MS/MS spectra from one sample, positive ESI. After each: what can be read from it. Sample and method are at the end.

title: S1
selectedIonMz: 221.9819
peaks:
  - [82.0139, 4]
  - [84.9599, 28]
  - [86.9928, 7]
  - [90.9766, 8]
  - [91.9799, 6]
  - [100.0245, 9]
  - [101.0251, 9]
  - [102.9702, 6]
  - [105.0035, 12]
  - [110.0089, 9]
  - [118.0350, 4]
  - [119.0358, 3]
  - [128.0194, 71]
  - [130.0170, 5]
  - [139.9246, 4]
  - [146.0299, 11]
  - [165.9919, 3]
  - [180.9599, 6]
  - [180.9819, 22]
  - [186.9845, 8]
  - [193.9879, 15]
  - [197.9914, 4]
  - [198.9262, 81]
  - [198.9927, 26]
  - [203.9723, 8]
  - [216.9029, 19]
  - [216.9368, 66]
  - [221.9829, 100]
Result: Precursor loses H2O to 203.9723, CO to 193.9879. tR 0.6 min.

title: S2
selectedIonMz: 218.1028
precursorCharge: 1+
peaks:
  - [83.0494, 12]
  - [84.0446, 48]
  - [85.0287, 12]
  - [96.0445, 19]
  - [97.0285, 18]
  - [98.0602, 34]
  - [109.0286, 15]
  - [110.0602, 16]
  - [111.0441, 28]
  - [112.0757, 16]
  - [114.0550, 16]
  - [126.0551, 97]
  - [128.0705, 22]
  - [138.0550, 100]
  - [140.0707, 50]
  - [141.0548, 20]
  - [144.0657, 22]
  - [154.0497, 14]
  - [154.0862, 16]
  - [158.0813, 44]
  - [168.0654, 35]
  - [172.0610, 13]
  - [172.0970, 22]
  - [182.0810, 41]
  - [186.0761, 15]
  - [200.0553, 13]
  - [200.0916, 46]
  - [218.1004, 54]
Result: Precursor loses H2O to 200.0916, 2 H2O to 182.0810, CH2O2 to 172.0970, C2H4O2 to 158.0813. Fragments with one fitting formula: 172.0970 C8H14NO3+, 172.0610 C7H10NO4+, 158.0813 C7H12NO3+, 154.0862 C8H12NO2+, 144.0657 C6H10NO3+, 141.0548 C7H9O3+, 140.0707 C7H10NO2+, 128.0705 C6H10NO2+, 126.0551 C6H8NO2+, 114.0550 C5H8NO2+, 112.0757 C6H10NO+, 111.0441 C6H7O2+, 110.0602 C6H8NO+, 98.0602 C5H8NO+, 97.0285 C5H5O2+, 96.0445 C5H6NO+, 85.0287 C4H5O2+, 84.0446 C4H6NO+, 83.0494 C5H7O+. Commonly read as 84.0446 (glutamate or glutamine fragment), though other structures fit. tR 0.9 min.

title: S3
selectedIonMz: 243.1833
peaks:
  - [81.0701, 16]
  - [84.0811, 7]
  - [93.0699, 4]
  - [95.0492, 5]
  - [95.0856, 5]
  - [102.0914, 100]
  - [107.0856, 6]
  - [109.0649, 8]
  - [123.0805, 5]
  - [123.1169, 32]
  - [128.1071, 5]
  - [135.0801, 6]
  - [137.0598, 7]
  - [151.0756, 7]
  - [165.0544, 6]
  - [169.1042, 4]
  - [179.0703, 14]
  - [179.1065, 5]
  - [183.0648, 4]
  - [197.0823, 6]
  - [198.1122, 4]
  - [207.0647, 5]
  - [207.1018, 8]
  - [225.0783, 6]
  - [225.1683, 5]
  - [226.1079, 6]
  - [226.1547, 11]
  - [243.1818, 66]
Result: Fragments with one fitting formula: 123.1169 C9H15+, 107.0856 C8H11+, 102.0914 C5H12NO+, 84.0811 C5H10N+, 81.0701 C6H9+. tR 2.9 min.

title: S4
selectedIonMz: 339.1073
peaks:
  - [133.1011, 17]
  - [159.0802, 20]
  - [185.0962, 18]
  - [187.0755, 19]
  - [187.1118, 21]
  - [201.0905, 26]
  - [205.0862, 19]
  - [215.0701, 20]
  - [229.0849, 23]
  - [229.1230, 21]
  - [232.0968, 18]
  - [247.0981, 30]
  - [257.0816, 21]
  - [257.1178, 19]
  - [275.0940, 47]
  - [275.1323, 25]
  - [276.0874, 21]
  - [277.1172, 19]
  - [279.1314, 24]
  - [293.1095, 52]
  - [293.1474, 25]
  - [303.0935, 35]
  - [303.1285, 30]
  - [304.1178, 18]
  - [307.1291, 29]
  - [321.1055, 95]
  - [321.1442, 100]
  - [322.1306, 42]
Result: Fragments with one fitting formula: 159.0802 C11H11O+, 133.1011 C10H13+. tR 2.9 min.

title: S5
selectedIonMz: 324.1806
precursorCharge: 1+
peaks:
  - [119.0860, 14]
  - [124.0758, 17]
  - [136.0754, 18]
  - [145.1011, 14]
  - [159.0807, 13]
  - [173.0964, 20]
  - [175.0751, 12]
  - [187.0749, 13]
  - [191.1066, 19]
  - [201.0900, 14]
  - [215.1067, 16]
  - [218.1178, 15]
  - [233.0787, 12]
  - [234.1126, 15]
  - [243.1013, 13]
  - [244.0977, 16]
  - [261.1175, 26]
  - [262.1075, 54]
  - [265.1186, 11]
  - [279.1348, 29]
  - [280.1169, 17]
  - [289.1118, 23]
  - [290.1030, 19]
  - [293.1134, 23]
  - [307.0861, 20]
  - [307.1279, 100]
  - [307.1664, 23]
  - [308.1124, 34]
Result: Tentative composition C17H26NO5+. This ion alone may not settle the call. Much of the strong signal is not assigned to this ion. tR 3.2 min.

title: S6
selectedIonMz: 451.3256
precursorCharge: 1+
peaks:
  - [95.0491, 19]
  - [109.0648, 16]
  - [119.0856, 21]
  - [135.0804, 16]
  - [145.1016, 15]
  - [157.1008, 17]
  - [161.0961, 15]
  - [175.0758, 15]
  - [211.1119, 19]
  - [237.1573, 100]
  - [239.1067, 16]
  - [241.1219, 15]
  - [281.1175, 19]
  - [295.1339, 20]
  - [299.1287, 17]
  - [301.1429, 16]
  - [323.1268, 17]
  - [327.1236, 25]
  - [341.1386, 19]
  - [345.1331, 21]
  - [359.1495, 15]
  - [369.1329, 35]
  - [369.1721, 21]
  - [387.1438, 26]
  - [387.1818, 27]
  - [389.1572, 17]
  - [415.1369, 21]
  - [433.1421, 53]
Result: Tentative composition C22H44N4NaO4+. This ion alone may not settle the call. tR 4.8 min.

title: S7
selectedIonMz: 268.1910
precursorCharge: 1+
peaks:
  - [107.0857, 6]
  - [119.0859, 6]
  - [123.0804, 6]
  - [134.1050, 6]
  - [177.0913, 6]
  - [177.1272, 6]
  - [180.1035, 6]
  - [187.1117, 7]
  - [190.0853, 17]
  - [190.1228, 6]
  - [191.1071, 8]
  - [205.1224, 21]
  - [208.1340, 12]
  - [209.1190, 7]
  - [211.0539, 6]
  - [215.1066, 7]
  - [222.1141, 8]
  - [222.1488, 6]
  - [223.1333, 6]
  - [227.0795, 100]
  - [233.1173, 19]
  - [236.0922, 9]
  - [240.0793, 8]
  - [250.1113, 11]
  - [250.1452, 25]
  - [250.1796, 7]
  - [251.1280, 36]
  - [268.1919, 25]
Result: Tentative composition C15H26NO3+. This spectrum alone may not be enough to confirm it. Much of the strong signal is not assigned to this ion. tR 5.5 min.

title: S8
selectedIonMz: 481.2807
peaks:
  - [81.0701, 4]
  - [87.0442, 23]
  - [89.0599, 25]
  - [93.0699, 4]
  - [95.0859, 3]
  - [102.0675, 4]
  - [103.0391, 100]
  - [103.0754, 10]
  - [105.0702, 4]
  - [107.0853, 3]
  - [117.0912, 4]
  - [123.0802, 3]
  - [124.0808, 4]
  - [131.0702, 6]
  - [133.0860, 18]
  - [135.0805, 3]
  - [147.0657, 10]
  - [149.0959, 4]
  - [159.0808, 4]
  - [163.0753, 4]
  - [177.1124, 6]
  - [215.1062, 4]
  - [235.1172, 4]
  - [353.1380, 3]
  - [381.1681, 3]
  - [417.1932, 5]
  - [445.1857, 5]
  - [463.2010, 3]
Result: Fragments with one fitting formula: 147.0657 C6H11O4+, 133.0860 C6H13O3+, 131.0702 C6H11O3+, 103.0754 C5H11O2+, 103.0391 C4H7O3+, 89.0599 C4H9O2+, 87.0442 C4H7O2+. Commonly read as 133.0860 (polyethylene glycol unit), 89.0599 (polyethylene glycol unit), though other structures fit. Tentative formulas, best first: C26H41O8+, score 0.47. tR 5.6 min.

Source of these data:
Source given for the study: environmental samples
Acquired on: Q Exactive
Extract: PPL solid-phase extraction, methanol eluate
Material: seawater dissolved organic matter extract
Setting: dark incubation experiment
Project: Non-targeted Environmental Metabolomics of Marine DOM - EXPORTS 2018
